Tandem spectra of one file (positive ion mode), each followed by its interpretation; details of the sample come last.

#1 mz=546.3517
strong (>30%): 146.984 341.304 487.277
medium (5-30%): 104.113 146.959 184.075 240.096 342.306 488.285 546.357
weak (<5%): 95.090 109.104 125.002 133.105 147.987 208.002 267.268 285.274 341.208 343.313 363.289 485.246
Ion C26H54NNaO7P+, likely [M+Na]+ of C26H54NO7P; structure open. Confidence 0.96. Retention 6.3 min.
Assigned peaks: 146.984 C4H4O4P+; 341.304 C21H41O3+; 487.277 C23H45NaO7P+ (loss of C3H9N); 546.357 C26H54NNaO7P+ precursor

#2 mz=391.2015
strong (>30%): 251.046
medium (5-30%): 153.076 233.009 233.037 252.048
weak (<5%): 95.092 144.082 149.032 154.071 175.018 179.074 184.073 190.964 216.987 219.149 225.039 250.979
Tentatively Isodecyl diphenyl phosphate, CC(C)CCCCCCCOP(=O)(Oc1ccccc1)Oc1ccccc1 (C22H31O4P, [M+H]+). Likely class: Organic phosphoric acids and derivatives. This scan alone may not settle the call. Confidence 0.56. Retention 7.4 min.
Ranked candidates for C22H31O4P [M+H]+: 56% Isodecyl diphenyl phosphate, CC(C)CCCCCCCOP(=O)(Oc1ccccc1)Oc1ccccc1; 10% decyl diphenyl phosphate, CCCCCCCCCCOP(=O)(Oc1ccccc1)Oc1ccccc1; 34% something else
Assigned peaks: 233.037 C12H10O3P+; 251.046 C12H12O4P+

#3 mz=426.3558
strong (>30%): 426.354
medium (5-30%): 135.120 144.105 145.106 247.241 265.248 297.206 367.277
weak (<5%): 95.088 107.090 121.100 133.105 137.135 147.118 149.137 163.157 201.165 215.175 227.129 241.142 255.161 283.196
Composition C25H48NO4+; not identified further. This scan alone may not settle the call. Retention 6.0 min.

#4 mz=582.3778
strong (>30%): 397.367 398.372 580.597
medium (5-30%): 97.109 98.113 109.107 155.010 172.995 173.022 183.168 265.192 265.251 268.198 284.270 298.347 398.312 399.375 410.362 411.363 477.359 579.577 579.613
A weak lead: LPS 22:0, C28H56NO9P, [M+H]+. Confidence 0.61. Retention 7.8 min.
Assigned peaks: 155.010 C3H8O5P+; 173.022 C3H10O6P+; 265.192 C13H30O3P+; 265.251 C18H33O+; 298.347 C20H44N+; 397.367 C25H49O3+; 410.362 C25H48NO3+

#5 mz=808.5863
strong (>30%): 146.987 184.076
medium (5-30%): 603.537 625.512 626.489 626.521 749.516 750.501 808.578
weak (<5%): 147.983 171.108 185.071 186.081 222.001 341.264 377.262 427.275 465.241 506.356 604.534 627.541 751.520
A weak lead: PC 38:5, C46H82NO8P, [M+H]+. This scan alone may not settle the call. Confidence 0.66. Retention 7.0 min.
Assigned peaks: 184.076 C12H10NO+; 603.537 C39H71O4+; 749.516 C43H74O8P+ (loss of C3H9N); 750.501 C42H73NO8P+ (loss of C4H10); 808.578 C46H83NO8P+ precursor

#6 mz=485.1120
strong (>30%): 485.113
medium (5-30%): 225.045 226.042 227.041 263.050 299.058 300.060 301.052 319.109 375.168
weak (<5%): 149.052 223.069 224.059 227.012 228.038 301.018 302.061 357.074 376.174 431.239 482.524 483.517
Tentative composition C23H21F3N2NaO3S+. Another ion of the same compound would help confirm this. Confidence 0.89. Retention 7.0 min.

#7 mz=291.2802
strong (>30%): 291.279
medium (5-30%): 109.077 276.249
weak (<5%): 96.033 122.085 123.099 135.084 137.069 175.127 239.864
Tentative composition C19H35N2+. This scan alone may not settle the call. Retention 8.2 min.

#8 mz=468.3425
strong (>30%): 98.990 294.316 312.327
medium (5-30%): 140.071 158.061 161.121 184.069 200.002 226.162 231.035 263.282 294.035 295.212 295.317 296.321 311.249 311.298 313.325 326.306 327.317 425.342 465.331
Tentative composition C23H51NO6P+. Confidence 0.54. Retention 6.6 min.
Assigned peaks: 140.071 C7H10NO2+; 294.316 C20H40N+; 312.327 C20H42NO+; 326.306 C20H40NO2+; 425.342 C22H50O5P+ (loss of HNCO)

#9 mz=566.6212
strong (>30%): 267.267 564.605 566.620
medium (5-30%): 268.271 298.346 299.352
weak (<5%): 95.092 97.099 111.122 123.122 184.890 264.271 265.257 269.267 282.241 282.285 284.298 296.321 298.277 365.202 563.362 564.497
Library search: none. Ranked ion formulas (unconfirmed): C38H80NO+ (41% of fragment height). The first would be C38H79NO as [M+H]+. Assuming C38H80NO+: peaks explained: 298.346 C20H44N+, 267.267 C18H35O+. Retention 8.4 min.

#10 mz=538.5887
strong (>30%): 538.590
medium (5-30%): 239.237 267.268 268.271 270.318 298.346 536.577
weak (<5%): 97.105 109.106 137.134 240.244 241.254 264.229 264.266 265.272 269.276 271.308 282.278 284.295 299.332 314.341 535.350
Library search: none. Ranked ion formulas (unconfirmed): C36H76NO+ (62% of fragment height). The first would be C36H75NO as [M+H]+. Assuming C36H76NO+: assigned ions: 314.341 C20H44NO+, 299.332 C20H43O+, 298.346 C20H44N+, 284.295 C18H38NO+, 267.268 C18H35O+, 239.237 C16H31O+. Retention 8.1 min.

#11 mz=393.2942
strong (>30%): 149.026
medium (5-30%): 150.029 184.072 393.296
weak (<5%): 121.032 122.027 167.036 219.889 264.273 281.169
Tentative composition C22H42NaO4+. This scan alone may not settle the call. Much of the strong signal is not assigned to this ion. Retention 8.2 min.

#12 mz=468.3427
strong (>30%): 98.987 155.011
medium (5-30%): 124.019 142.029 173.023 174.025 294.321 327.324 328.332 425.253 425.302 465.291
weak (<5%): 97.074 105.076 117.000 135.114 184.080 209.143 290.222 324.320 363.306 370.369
Probably LPE O-18:0, C23H50NO6P, as [M+H]+. Confidence 0.88. Retention 6.5 min.
Assigned peaks: 155.011 C3H8O5P+; 327.324 C21H43O2+; 370.369 C23H48NO2+ (loss of H3PO4); 425.302 C21H46O6P+ (loss of C2H5N)

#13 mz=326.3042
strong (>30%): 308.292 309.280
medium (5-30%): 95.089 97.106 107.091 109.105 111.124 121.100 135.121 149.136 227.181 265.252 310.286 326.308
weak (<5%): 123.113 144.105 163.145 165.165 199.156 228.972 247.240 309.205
Ion C20H40NO2+, likely [M+H]+ of C20H39NO2; structure open. Confidence 0.76. Retention 5.8 min.
Assigned peaks: 121.100 C9H13+; 265.252 C18H33O+ (loss of C2H7NO); 308.292 C20H38NO+ (loss of H2O); 309.280 C20H37O2+ (loss of NH3); 326.308 C20H40NO2+ precursor

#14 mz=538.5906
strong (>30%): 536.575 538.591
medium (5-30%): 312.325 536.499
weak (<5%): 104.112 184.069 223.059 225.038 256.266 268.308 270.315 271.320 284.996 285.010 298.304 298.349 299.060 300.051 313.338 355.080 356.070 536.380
Tentative composition C36H76NO+. This scan alone may not settle the call. Retention 7.7 min.

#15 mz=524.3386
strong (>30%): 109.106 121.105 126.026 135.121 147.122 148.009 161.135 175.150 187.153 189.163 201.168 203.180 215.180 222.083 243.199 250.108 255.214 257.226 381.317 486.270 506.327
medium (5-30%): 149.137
[M+H-H2O]+ of C29H51NO6S; a weak lead is 3alpha,7alpha-dihydroxy-5beta-cholestan-26-oyl taurine, CC(CCCC(C)C1CCC2C3C(O)CC4CC(O)CCC4(C)C3CCC12C)C(=O)NCCS(=O)(=O)O or something close to it. Confidence 0.51. Retention 5.4 min.
Ranked candidates for C29H51NO6S [M+H-H2O]+: 41% 3alpha,7alpha-dihydroxy-5beta-cholestan-26-oyl taurine, CC(CCCC(C)C1CCC2C3C(O)CC4CC(O)CCC4(C)C3CCC12C)C(=O)NCCS(=O)(=O)O; 59% something else
Assigned peaks: 161.135 C9H21S+; 187.153 C11H23S+; 189.163 C14H21+; 201.168 C12H25S+; 203.180 C15H23+; 215.180 C16H23+; 250.108 C13H16NO4+; 255.214 C16H31S+; 257.226 C19H29+; 506.327 C29H48NO4S+ (loss of H2O)

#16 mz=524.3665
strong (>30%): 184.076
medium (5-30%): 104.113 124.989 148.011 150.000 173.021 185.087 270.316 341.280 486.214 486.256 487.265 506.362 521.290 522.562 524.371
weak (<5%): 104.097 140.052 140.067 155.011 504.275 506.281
Composition C26H55NO7P+; not identified further. Likely class: Glycerophospholipids. This scan alone may not settle the call. Confidence 0.97. Retention 7.7 min.
Assigned peaks: 173.021 C3H10O6P+; 184.076 C12H10NO+; 270.316 C18H40N+; 506.362 C26H53NO6P+ (loss of H2O); 524.371 C26H55NO7P+ precursor

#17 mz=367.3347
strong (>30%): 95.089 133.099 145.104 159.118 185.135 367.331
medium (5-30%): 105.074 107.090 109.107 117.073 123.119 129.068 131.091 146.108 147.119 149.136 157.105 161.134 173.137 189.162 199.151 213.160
Tentative composition C27H43+. Much of the strong signal is not assigned to this ion. Retention 7.8 min.

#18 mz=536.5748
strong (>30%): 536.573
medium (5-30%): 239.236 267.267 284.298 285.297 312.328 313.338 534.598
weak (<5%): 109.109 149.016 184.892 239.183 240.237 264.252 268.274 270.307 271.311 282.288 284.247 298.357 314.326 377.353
Tentative composition C36H74NO+. Retention 8.4 min.

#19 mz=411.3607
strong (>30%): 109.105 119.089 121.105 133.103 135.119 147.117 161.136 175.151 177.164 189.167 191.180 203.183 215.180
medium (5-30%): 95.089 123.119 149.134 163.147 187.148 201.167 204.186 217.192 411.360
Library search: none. Formula: undetermined. Low-mass fragments fit 149.134 C11H17+, 147.117 C11H15+. Retention 5.6 min.

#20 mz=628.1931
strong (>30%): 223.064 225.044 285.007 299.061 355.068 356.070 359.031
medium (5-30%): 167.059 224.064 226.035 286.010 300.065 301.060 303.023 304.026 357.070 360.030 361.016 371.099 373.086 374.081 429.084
Likely siloxane background ion. Confidence 0.95. Retention 8.1 min.

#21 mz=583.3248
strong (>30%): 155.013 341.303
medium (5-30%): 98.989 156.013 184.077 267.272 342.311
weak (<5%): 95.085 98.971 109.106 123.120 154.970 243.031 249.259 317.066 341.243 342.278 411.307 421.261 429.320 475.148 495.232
Probably LPI 18:0, C27H53O12P, as [M+H-H2O]+. Confidence 0.75. Retention 6.6 min.
Assigned peaks: 341.243 C16H38O5P+; 341.303 C21H41O3+; 429.320 C24H45O6+

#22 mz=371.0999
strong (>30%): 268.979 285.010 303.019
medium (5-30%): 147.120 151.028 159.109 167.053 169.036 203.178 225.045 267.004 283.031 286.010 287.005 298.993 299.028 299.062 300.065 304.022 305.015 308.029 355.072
Likely siloxane background ion. Confidence 0.95. Retention 7.6 min.

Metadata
Source given for the study: animalia
Mass spectrometer: maXis
Preparation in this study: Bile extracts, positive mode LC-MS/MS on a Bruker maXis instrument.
Method: positive mode LC-MS/MS, maXis
Material: bile
Project: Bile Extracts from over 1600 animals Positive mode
Tags: Bile Acids, Animals, Bile Salts
Repository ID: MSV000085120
